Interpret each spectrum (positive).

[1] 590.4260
ions = {121.0646: (28, "C8H9O+"), 133.0861: 100, 147.0816: 13, 165.0909: (30, "C10H13O2+"), 177.1108: 26, 177.1406: 16, 193.1196: 14, 209.1142: 20, 221.1438: 16, 247.2057: (41, "C17H27O+"), 291.2318: (55, "C19H31O2+"), 292.2335: 16, 301.1388: 17, 319.2237: 13}
Which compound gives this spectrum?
[M+NH4]+ of C31H56O9, probably CCCCCCCCCc1ccc(OCCOCCOCCOCCOCCOCCOCCOCCO)cc1. Confidence 0.71. RT 6.7 min.
Possible structures for C31H56O9 [M+NH4]+ (probability): CCCCCCCCCc1ccc(OCCOCCOCCOCCOCCOCCOCCOCCO)cc1 (71%) | none of these (29%)

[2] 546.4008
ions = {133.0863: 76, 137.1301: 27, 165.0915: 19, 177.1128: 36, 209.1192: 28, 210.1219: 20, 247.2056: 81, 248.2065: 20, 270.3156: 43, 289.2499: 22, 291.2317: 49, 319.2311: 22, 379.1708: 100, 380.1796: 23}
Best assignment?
Best ion formula, uncertain: C29H56NO8+. RT 6.7 min.

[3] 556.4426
ions = {131.0721: 8, 133.0865: (100, "C6H13O3+"), 177.1121: (39, "C8H17O4+"), 190.0363: 7, 212.1293: 8, 319.2219: 10, 327.2061: 7, 327.2563: 7, 342.3163: 8, 345.1281: 7, 358.1948: 11, 371.2218: 16, 372.2278: 8, 422.7056: 7}
What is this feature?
Ion C28H62NO9+, likely [M+NH4]+ of C28H58O9; structure open. Confidence 0.90. RT 6.8 min.
Possible structures for C28H58O9 [M+NH4]+ (probability): Octaethylene glycol monododecyl ether, CCCCCCCCCCCCOCCOCCOCCOCCOCCOCCOCCOCCO (50%) | none of these (50%)

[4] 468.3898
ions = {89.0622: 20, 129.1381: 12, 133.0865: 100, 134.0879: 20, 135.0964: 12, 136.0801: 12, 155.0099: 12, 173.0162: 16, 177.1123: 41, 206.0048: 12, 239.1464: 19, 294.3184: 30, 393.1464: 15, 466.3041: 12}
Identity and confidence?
Ion C24H54NO7+, likely [M+NH4]+ of C24H50O7; structure open. Much of the strong signal is not assigned to this ion. RT 6.8 min.

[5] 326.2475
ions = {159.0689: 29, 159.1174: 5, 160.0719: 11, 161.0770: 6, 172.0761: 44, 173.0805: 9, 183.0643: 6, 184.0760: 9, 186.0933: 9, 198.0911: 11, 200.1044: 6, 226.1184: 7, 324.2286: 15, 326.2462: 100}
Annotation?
Ion formula C22H32NO+; adduct and structure open. RT 6.9 min.

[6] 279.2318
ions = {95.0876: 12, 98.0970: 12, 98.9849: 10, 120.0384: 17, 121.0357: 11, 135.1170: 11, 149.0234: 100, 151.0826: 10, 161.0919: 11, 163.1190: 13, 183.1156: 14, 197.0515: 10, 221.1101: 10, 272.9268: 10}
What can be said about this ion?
Best ion formula, uncertain: C18H31O2+. Much of the strong signal is not assigned to this ion. RT 6.9 min.

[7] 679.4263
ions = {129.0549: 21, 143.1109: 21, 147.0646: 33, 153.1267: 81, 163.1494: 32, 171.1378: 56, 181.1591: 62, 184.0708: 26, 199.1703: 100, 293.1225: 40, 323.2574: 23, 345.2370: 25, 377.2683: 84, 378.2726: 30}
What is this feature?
Ion C34H63O13+, likely [M+H]+ of C34H62O13; structure open. RT 6.9 min.

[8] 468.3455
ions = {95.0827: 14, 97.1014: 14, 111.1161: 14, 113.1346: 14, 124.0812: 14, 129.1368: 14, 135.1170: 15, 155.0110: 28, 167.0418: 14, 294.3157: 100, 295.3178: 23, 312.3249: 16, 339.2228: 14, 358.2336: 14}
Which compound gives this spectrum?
By mass alone: 135.1170 C10H15+, 111.1161 C8H15+, 97.1014 C7H13+. Formula candidates: C23H51NO6P+ (score 0.40, explains 68%). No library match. RT 6.9 min.

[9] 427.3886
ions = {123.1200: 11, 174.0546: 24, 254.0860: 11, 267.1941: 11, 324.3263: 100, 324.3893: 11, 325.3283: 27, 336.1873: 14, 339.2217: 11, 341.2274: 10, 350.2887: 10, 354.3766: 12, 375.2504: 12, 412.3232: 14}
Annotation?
Formula candidates: C25H51N2O3+ (score 0.11, explains 32%). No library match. RT 7.0 min.

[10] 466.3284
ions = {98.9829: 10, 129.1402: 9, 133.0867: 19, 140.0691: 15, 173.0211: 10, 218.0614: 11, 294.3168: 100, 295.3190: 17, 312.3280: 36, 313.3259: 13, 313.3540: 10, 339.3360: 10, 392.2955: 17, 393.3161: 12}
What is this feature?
Ion formula C23H49NO6P+; adduct and structure open. A better scan would help confirm this. RT 7.0 min.

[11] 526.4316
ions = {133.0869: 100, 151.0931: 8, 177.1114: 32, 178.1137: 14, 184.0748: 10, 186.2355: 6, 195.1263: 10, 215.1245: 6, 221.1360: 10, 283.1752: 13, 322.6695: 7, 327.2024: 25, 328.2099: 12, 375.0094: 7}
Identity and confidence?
Best ion formula, uncertain: C27H60NO8+. RT 7.2 min.

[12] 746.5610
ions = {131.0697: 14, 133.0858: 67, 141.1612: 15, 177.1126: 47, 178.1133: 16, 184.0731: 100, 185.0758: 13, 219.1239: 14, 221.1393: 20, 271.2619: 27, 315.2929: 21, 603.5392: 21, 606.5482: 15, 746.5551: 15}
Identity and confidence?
No confident formula. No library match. RT 7.2 min.

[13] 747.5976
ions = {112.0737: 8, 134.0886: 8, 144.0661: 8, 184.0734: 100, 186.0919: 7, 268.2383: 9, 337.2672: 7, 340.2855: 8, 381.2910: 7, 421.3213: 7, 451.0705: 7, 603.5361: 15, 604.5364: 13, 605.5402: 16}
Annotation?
By mass alone: 144.0661 C6H10NO3+. No confident formula. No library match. RT 7.3 min.

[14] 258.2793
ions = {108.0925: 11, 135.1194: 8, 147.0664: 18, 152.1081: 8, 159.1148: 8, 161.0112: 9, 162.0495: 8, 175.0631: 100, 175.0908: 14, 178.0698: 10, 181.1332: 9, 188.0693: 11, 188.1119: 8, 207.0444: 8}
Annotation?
Best ion formula, uncertain: C16H36NO+. Much of the strong signal is not assigned to this ion. RT 7.3 min.

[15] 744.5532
ions = {184.0734: (100, "C5H15NO4P+"), 185.0766: 10, 204.0890: 9, 271.2677: 10, 306.2695: 10, 315.3102: 11, 332.3050: 9, 337.3436: 8, 390.1681: 11, 602.5432: 8, 603.5341: (34, "C39H71O4+"), 604.5283: (15, "C38H70NO4+"), 605.5469: (18, "C39H73O4+"), 607.5677: (10, "C39H75O4+")}
Annotation?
Best ion formula, uncertain: C41H79NO8P+. Confidence 0.87. RT 7.3 min.

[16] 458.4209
ions = {109.1077: 10, 114.0922: (11, "C6H12NO+"), 123.0873: 9, 130.0611: 10, 156.1389: (21, "C9H18NO+"), 171.1670: 12, 174.1475: (100, "C9H20NO2+"), 213.1318: 10, 264.8369: 9, 325.3113: (56, "C21H41O2+"), 326.3147: 25, 336.3363: 9, 382.3428: 14, 458.4167: (19, "C27H56NO4+ precursor")}
What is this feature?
Best ion formula, uncertain: C27H56NO4+. Confidence 0.58. RT 7.3 min.

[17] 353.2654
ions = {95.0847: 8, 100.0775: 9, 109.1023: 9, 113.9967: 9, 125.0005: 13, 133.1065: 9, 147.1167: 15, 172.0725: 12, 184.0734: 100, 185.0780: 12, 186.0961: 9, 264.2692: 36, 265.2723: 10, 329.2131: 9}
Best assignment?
By mass alone: 147.1167 C11H15+, 95.0847 C7H11+. No confident formula. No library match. RT 7.4 min.

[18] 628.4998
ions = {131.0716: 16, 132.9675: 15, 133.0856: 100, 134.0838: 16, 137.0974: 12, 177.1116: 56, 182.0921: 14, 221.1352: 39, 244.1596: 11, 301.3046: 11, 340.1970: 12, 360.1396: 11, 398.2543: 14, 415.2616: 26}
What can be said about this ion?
Best ion formula, uncertain: C32H70NO10+. A better scan would help confirm this. RT 7.5 min.

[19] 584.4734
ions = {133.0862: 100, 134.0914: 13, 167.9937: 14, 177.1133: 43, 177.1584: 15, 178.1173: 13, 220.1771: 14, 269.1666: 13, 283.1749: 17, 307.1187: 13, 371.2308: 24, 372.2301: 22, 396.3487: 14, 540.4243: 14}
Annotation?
Best ion formula, uncertain: C30H66NO9+. A better scan would help confirm this. RT 7.5 min.

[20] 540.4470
ions = {107.9934: 9, 128.0696: 9, 133.0863: 100, 134.0887: 10, 167.9810: 8, 177.1149: 20, 182.0996: 8, 195.1228: (9, "C8H19O5+"), 240.1636: 8, 286.3095: (15, "C18H40NO+"), 327.2012: (15, "C14H31O8+"), 328.2094: 11, 338.2535: (8, "C16H36NO6+"), 396.3623: 12}
Best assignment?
Ion C28H62NO8+, likely [M+NH4]+ of C28H58O8; structure open. Likely class: Organooxygen compounds. Confidence 0.74. RT 7.5 min.
Possible structures for C28H58O8 [M+NH4]+ (probability): CCCCCCCCCCCCCCOCCOCCOCCOCCOCCOCCOCCO (38%) | CCCCCCCCOCCOCCOCCOCCOCCOCCOCCOCCCCCC (5%) | CCCCCCCCCCCCOCCOCCOCCOCCOCCOCCOCCOCC (5%) | CCCCCCCOCCOCCOCCOCCOCCOCCOCCOCCCCCCC (4%) | none of these (48%)

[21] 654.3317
ions = {119.0865: 20, 122.0724: 16, 264.2734: 18, 321.2377: 20, 325.2086: 20, 331.2191: 17, 379.2945: (20, "C20H44O4P+"), 525.1747: 25, 526.1801: 22, 581.2443: (98, "C29H43O8P2+ (loss of C4H11N)"), 582.2438: 43, 637.3054: (100, "C33H51O8P2+ (loss of NH3)"), 638.3091: 35, 640.3253: 21}
Which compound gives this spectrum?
Best ion formula, uncertain: C33H54NO8P2+. This spectrum alone may not be enough to confirm it. Confidence 0.65. RT 7.5 min.
Possible structures for C33H50O8P2 [M+NH4]+ (probability): CC(C)(C)c1ccc(OP2(=O)OCC3(CO2)COP(=O)(Oc2ccc(C(C)(C)C)cc2C(C)(C)C)OC3)c(C(C)(C)C)c1 (34%) | none of these (66%)

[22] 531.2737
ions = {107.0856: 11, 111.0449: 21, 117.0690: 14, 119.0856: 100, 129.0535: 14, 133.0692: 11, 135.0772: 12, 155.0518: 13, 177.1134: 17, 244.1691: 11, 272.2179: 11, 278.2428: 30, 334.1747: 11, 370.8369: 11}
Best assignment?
By mass alone: 119.0856 C9H11+, 117.0690 C9H9+, 111.0449 C6H7O2+, 107.0856 C8H11+. No confident formula. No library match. RT 7.6 min.

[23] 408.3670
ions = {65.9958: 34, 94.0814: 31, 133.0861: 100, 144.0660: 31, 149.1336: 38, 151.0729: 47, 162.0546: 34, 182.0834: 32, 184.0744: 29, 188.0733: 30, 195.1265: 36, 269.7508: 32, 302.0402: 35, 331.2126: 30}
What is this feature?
By mass alone: 144.0660 C6H10NO3+, 133.0861 C6H13O3+. Possible markers: 133.0861 (polyethylene glycol unit). No confident formula. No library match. RT 7.7 min.

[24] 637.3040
ions = {337.0216: 9, 393.0873: (20, "C15H23O8P2+"), 394.0832: 5, 411.0984: 5, 525.1793: (35, "C25H35O8P2+"), 581.2431: (100, "C29H43O8P2+ (loss of C4H8)"), 582.2448: 37, 583.2442: 6, 637.3028: (31, "C33H51O8P2+ precursor")}
Identity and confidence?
Best ion formula, uncertain: C33H51O8P2+. Confidence 0.58. RT 7.9 min.
Possible structures for C33H50O8P2 [M+H]+ (probability): CC(C)(C)c1ccc(OP2(=O)OCC3(CO2)COP(=O)(Oc2ccc(C(C)(C)C)cc2C(C)(C)C)OC3)c(C(C)(C)C)c1 (37%) | none of these (63%)

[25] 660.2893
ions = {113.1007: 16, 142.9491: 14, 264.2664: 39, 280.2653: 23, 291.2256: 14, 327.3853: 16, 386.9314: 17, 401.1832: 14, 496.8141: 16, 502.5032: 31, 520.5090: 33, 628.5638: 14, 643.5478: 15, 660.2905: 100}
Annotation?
Best ion formula, uncertain: C38H43N3NaO4S+. A better scan would help confirm this. RT 7.9 min.

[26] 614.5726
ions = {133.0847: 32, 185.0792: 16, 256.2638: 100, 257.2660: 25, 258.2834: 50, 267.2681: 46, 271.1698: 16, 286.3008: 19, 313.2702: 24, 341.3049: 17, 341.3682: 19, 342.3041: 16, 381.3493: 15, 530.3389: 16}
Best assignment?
Best ion formula, uncertain: C37H76NO5+. Much of the strong signal is not assigned to this ion. RT 8.4 min.

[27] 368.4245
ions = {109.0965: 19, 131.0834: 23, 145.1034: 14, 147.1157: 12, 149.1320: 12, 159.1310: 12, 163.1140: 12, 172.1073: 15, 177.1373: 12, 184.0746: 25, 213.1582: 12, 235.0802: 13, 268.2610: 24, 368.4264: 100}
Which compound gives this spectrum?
By mass alone: 149.1320 C11H17+. No confident formula. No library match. RT 8.6 min.

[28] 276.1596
ions = {117.0670: 14, 139.0760: (15, "C8H11O2+"), 146.0603: (31, "C9H8NO+"), 149.0248: 13, 159.0826: 13, 174.0610: 14, 174.9196: 16, 175.0631: (100, "C10H9NO2+•"), 188.0684: 16, 192.0702: 15, 202.0860: (32, "C12H12NO2+ (loss of C4H10O)"), 215.1305: (18, "C14H17NO+•"), 237.1236: 12, 274.1846: 12}
Identity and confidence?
Ion C16H22NO3+, likely [M+H]+ of C16H21NO3; structure open. Confidence 0.81. RT 8.7 min.

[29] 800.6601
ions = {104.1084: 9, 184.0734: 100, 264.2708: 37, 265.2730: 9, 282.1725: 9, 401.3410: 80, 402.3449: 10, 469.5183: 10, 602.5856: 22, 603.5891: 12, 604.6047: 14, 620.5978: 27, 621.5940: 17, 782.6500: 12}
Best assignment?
Neutral losses: H2O to 782.6500, C6H12O6 to 620.5978. No confident formula. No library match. RT 8.8 min.

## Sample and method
Organism listed for the study: Pseudomonas aeruginosa group
Acquired on: maXis
Study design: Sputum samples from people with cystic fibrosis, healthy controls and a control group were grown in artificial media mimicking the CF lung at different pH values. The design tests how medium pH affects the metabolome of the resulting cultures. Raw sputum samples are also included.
Material: sputum culture in artificial CF medium
Setting: pH 7.5
Health: cystic fibrosis
Title: WinCF pH Experiments
Tags: cystic fibrosis
